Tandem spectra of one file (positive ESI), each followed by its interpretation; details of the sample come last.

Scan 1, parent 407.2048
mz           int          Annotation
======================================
167.069      5            C7H12NaO3+
233.116      4            C12H18NaO3+
251.126      76           C12H20NaO4+
265.142      3            C13H22NaO4+
291.122      3
291.157      4            C15H24NaO4+
293.136      8            C14H22NaO5+
337.048      3
389.195      10           C20H30NaO6+
407.204      100          C20H32NaO7+ precursor
ID: Best ion formula, uncertain: C20H32NaO7+. Confidence 0.71. Retention 202 s.

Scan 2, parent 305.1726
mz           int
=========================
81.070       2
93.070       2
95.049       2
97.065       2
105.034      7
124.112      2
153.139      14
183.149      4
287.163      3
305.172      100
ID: Best ion formula, uncertain: C16H26NaO4+. This ion alone may not settle the call. Retention 206 s.

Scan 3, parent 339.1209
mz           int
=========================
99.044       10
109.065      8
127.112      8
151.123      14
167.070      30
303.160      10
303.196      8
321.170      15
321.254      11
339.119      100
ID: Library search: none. No confident formula. Fragments with one fitting formula: 151.123 C9H15N2+, 127.112 C8H15O+, 109.065 C7H9O+, 99.044 C5H7O2+. Retention 215 s.

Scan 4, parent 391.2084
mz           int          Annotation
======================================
57.070       3            C4H9+
71.086       4            C5H11+
105.034      3            C7H5O+
149.024      16           C8H5O3+
153.091      2            C9H13O2+
167.071      5            C9H11O3+
235.095      13           C11H16NaO4+
251.126      12           C12H20NaO4+
373.200      9            C20H30NaO5+
391.211      100          C20H32NaO6+ precursor
ID: Ion C20H32NaO6+, likely [M+Na]+ of C20H32O6; structure open. Confidence 0.76. Retention 211 s.

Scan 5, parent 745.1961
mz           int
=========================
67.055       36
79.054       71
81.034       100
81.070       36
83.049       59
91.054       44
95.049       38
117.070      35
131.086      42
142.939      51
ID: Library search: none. No confident formula. Fragments with one fitting formula: 131.086 C10H11+, 117.070 C9H9+, 95.049 C6H7O+, 91.054 C7H7+, 83.049 C5H7O+, 81.070 C6H9+, 81.034 C5H5O+, 79.054 C6H7+, 67.055 C5H7+. Retention 214 s.

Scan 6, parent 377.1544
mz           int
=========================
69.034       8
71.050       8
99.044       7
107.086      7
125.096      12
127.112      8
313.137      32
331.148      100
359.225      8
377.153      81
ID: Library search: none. Tentative formulas, best first: C19H25N2O4S+, score 0.19. Fragments with one fitting formula: 127.112 C8H15O+, 125.096 C8H13O+, 107.086 C8H11+, 99.044 C5H7O2+, 71.050 C4H7O+, 69.034 C4H5O+. Retention 202 s.

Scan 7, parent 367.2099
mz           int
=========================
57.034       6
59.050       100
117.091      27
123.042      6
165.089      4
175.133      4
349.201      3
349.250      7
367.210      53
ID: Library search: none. Tentative formulas, best first: C18H32NaO6+, score 0.09. Fragments with one fitting formula: 117.091 C6H13O2+, 59.050 C3H7O+, 57.034 C3H5O+. Retention 203 s.

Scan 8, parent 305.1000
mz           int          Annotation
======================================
81.070       2            C6H9+
93.070       2            C7H9+
95.086       2            C7H11+
107.086      3            C8H11+
135.080      4            C9H11O+
145.101      2            C11H13+
153.139      2
161.096      2            C11H13O+
287.203      2
305.100      100          C14H18NaO6+ precursor
ID: Best ion formula, uncertain: C14H18NaO6+. Confidence 0.55. Retention 209 s.

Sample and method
Sample origin: Homo sapiens
MS platform: Q Exactive
Material: saliva swab
Method: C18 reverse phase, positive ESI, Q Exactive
Time: day 3
Treatment: bacteriophage therapy with antibiotics
Clinical group: Staphylococcus aureus device infection
Extract: methanol-water (4:1)
Dataset: Bacteriophage
MassIVE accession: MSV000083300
